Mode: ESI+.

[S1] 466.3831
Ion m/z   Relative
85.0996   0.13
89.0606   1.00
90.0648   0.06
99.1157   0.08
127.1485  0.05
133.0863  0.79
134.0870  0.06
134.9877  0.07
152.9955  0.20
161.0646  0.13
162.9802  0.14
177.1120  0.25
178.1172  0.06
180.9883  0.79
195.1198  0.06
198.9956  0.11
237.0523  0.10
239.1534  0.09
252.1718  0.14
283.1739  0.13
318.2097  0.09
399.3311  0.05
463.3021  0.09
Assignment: Low-mass fragments fit 127.1485 C9H19+, 99.1157 C7H15+, 89.0606 C4H9O2+, 85.0996 C6H13+. Often a marker: 89.0606 (polyethylene glycol unit); isomers are possible. Observed at 7.5 min.

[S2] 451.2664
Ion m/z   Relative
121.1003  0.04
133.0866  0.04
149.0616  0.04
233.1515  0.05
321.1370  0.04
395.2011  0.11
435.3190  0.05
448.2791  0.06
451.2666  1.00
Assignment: Likely formula C23H40O7 ([M+Na]+, ion C23H40NaO7+). This ion alone may not settle the call. Observed at 7.9 min.
Peak assignments: m/z 451.2666 precursor | m/z 395.2011 C19H32NaO7+ | m/z 149.0616 C9H9O2+ | m/z 133.0866 C6H13O3+

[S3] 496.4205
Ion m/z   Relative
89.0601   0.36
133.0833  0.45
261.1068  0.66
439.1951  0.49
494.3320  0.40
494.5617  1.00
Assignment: Ion formula probably C26H58NO7+. A better scan would help confirm this. Some main peaks are unassigned, so the spectrum may be mixed. Observed at 7.9 min.

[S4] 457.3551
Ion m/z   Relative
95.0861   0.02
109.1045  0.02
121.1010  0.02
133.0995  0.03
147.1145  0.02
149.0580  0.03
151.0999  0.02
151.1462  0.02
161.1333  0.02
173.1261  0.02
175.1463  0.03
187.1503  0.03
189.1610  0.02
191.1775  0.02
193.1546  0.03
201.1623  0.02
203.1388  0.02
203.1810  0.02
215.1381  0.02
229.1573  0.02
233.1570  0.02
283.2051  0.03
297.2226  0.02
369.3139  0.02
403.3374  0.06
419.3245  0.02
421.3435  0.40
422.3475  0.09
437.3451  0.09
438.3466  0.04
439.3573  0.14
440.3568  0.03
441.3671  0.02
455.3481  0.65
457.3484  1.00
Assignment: Ion formula probably C30H47O3+. The selected precursor is its M+2 isotope peak. Observed at 8.0 min.

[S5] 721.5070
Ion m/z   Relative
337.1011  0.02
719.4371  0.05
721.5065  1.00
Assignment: Ion formula probably C36H74NaO12+. This ion alone may not settle the call. Observed at 7.9 min.

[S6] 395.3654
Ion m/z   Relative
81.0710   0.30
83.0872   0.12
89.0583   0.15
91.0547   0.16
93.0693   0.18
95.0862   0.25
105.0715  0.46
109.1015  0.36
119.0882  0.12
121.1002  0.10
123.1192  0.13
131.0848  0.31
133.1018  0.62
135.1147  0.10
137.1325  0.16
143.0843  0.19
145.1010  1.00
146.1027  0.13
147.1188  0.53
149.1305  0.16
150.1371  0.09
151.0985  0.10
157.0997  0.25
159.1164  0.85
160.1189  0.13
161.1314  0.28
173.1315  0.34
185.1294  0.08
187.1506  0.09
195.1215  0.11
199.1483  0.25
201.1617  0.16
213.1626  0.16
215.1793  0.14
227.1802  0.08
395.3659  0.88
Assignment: Ion formula probably C29H47+. Likely class: Steroids and steroid derivatives. Observed at 7.8 min.
Possible structures (probability): Ikshusterol, CCC(CCC(C)C1CCC2C3C(O)C=C4CC(O)CCC4(C)C3CCC12C)C(C)C as [M+H-2H2O]+, p=0.19 | Stigmast-4-ene-3,6-diol, CCC(CCC(C)C1CCC2C3CC(O)C4=CC(O)CCC4(C)C3CCC12C)C(C)C as [M+H-2H2O]+, p=0.04 | CCC(CCC(C)C1CCC2C3C=CC4=CC=CCC4(C)C3CCC12C)C(C)C as [M+H]+, p=0.04 | something else, p=0.73
Peak assignments: m/z 395.3659 precursor | m/z 227.1802 C17H23+ | m/z 215.1793 C16H23+ | m/z 213.1626 C16H21+ | m/z 199.1483 C15H19+ | m/z 187.1506 C14H19+ | m/z 173.1315 C13H17+ | m/z 161.1314 C12H17+ | m/z 159.1164 C12H15+ | m/z 157.0997 C12H13+ | m/z 147.1188 C11H15+ | m/z 145.1010 C11H13+ | m/z 143.0843 C11H11+ | m/z 137.1325 C10H17+ | m/z 133.1018 C10H13+ | m/z 131.0848 C10H11+ | m/z 121.1002 C9H13+ | m/z 109.1015 C8H13+ | m/z 105.0715 C8H9+ | m/z 95.0862 C7H11+ | m/z 93.0693 C7H9+ | m/z 91.0547 C7H7+ | m/z 83.0872 C6H11+ | m/z 81.0710 C6H9+

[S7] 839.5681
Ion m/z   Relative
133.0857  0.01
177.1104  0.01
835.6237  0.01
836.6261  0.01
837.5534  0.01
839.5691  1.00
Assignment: Ion formula probably C41H84NaO15+. A better scan would help confirm this. Observed at 7.4 min.

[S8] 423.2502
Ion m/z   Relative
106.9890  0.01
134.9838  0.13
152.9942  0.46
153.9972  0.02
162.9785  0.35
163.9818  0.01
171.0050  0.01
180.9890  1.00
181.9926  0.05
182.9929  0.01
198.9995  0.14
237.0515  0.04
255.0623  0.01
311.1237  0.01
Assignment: [M+H]+ of C20H39O7P; best candidate, uncertain: dibutyl 2-dibutoxyphosphorylbutanedioate, CCCCOC(=O)CC(C(=O)OCCCC)P(=O)(OCCCC)OCCCC. A better scan would help confirm this. Observed at 7.4 min.
Possible structures for C20H39O7P [M+H]+ (probability): dibutyl 2-dibutoxyphosphorylbutanedioate, CCCCOC(=O)CC(C(=O)OCCCC)P(=O)(OCCCC)OCCCC, p=0.57 | something else, p=0.43
Peak assignments: m/z 237.0515 C8H14O6P+ | m/z 198.9995 C4H8O7P+ | m/z 180.9890 C4H6O6P+ | m/z 162.9785 C4H4O5P+ | m/z 152.9942 C3H6O5P+ | m/z 134.9838 C3H4O4P+

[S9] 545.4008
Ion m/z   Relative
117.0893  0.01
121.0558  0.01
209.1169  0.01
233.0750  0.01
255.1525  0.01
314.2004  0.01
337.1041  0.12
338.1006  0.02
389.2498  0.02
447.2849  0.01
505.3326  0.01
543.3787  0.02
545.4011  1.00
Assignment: Ion formula probably C28H58NaO8+. This ion alone may not settle the call. Observed at 8.0 min.

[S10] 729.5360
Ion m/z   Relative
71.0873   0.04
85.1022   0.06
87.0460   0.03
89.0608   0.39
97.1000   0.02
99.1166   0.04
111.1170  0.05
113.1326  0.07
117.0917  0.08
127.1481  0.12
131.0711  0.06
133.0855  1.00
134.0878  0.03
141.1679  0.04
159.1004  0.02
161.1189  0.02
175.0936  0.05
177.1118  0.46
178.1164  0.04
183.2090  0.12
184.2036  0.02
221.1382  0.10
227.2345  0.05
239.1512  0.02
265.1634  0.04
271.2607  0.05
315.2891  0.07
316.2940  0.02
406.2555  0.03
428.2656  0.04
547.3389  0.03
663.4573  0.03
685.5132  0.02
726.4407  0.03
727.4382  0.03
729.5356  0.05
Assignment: Tentatively CCCCCCCCCCCCCOCCOCCOCCOCCOCCOCCOCCOCCOCCOCCOCCOCCO or a related isomer (C37H76O13, [M+H]+). Likely class: Organooxygen compounds. Observed at 7.4 min.
Possible structures for C37H76O13 [M+H]+ (probability): CCCCCCCCCCCCCOCCOCCOCCOCCOCCOCCOCCOCCOCCOCCOCCOCCO, p=0.36 | CC(C)CCCCCCCCCCOCCOCCOCCOCCOCCOCCOCCOCCOCCOCCOCCOCCO, p=0.06 | CCCCCCC(CCCCC)COCCOCCOCCOCCOCCOCCOCCOCCOCCOCCOCCOCCO, p=0.05 | CCCCCCCC(CCCCC)OCCOCCOCCOCCOCCOCCOCCOCCOCCOCCOCCOCCO, p=0.04 | something else, p=0.49
Peak assignments: m/z 729.5356 precursor | m/z 315.2891 C19H39O3+ | m/z 271.2607 C17H35O2+ | m/z 265.1634 C12H25O6+ | m/z 221.1382 C10H21O5+ | m/z 183.2090 C13H27+ | m/z 177.1118 C8H17O4+ | m/z 133.0855 C6H13O3+ | m/z 131.0711 C6H11O3+ | m/z 127.1481 C9H19+ | m/z 117.0917 C6H13O2+ | m/z 113.1326 C8H17+ | m/z 111.1170 C8H15+ | m/z 89.0608 C4H9O2+ | m/z 85.1022 C6H13+

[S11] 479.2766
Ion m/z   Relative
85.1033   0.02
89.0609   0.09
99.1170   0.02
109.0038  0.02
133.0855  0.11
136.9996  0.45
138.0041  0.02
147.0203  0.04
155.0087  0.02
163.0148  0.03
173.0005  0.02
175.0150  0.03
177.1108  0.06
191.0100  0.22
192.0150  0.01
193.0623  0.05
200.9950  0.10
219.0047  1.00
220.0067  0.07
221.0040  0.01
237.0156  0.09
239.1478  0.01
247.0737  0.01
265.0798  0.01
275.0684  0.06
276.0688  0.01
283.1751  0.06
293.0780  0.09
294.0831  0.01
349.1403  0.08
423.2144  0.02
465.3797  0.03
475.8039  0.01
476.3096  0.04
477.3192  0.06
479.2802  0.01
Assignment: Low-mass fragments fit 89.0609 C4H9O2+. Formula candidates: C23H44O8P+, score 0.29. Observed at 7.4 min.

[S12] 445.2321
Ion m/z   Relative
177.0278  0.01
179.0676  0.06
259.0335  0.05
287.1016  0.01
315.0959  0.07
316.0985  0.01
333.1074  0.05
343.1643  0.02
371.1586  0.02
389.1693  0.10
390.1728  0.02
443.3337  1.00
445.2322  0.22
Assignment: Ion formula probably C20H39NaO7P+. Some main peaks are unassigned, so the spectrum may be mixed. Observed at 7.5 min.

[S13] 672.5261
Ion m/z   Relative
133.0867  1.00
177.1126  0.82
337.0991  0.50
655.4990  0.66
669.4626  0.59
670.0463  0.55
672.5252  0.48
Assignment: Ion formula probably C34H74NO11+. Observed at 8.0 min.
Possible structures for C34H70O11 [M+NH4]+ (probability): CCCCCCCCCCCCCCOCCOCCOCCOCCOCCOCCOCCOCCOCCOCCO, p=0.29 | CCCCCCCCOCCOCCOCCOCCOCCOCCOCCOCCOCCOCCOCCCCCC, p=0.03 | something else, p=0.68
Peak assignments: m/z 672.5252 precursor | m/z 655.4990 C34H71O11+ | m/z 177.1126 C8H17O4+ | m/z 133.0867 C6H13O3+

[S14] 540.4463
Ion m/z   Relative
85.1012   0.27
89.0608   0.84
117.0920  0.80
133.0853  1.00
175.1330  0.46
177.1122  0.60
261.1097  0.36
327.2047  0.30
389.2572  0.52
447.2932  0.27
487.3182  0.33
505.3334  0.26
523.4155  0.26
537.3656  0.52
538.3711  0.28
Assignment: Tentatively CCCCCCCCCCCCCCOCCOCCOCCOCCOCCOCCOCCO or a related isomer (C28H58O8, [M+NH4]+). Observed at 7.9 min.
Possible structures for C28H58O8 [M+NH4]+ (probability): CCCCCCCCCCCCCCOCCOCCOCCOCCOCCOCCOCCO, p=0.66 | something else, p=0.34
Peak assignments: m/z 523.4155 C28H59O8+ | m/z 327.2047 C14H31O8+ | m/z 175.1330 C9H19O3+ | m/z 117.0920 C6H13O2+ | m/z 85.1012 C6H13+

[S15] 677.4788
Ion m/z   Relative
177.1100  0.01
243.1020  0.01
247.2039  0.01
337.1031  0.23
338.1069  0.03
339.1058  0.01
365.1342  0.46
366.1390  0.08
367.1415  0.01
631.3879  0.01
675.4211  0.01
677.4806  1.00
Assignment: Ion formula probably C34H70NaO11+. This ion alone may not settle the call. Observed at 7.8 min.

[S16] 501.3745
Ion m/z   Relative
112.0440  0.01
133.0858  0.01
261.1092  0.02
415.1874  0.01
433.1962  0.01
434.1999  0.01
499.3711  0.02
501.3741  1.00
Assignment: Ion formula probably C26H54NaO7+. This ion alone may not settle the call. Observed at 8.0 min.

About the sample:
Species: Homo sapiens
Mass spectrometer: maXis
Preparation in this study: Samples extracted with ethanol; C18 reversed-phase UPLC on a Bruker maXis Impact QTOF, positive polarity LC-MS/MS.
Clinical group: healthy late preterm infant
Material: skin swab
Method: C18 RP-UPLC maXis Impact positive mode
